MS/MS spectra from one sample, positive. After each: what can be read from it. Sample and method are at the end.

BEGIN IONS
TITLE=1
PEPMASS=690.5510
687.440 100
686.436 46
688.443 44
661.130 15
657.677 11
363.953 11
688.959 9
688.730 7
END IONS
Best ion formula, uncertain: C38H77NO7P+. Retention time: 7.1 min.

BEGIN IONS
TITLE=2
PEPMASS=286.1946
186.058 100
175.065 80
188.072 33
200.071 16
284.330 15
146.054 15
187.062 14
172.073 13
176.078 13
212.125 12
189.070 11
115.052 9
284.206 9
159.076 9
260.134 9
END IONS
Reads as calcium adduct ion (CaC13H30N2O2+). (p = 0.50). Retention time: 8.4 min.

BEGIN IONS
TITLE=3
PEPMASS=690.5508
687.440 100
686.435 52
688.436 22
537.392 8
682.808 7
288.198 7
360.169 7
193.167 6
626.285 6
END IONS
Best ion formula, uncertain: C38H77NO7P+. Retention time: 7.2 min.

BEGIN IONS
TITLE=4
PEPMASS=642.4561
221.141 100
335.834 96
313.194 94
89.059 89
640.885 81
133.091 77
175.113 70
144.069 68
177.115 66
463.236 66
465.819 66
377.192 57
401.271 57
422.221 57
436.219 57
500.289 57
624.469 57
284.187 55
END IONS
Best ion formula, uncertain: C35H64NO9+. Retention time: 6.8 min.

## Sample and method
Source: Pseudomonas aeruginosa
MS platform: microTOF LC
Sample: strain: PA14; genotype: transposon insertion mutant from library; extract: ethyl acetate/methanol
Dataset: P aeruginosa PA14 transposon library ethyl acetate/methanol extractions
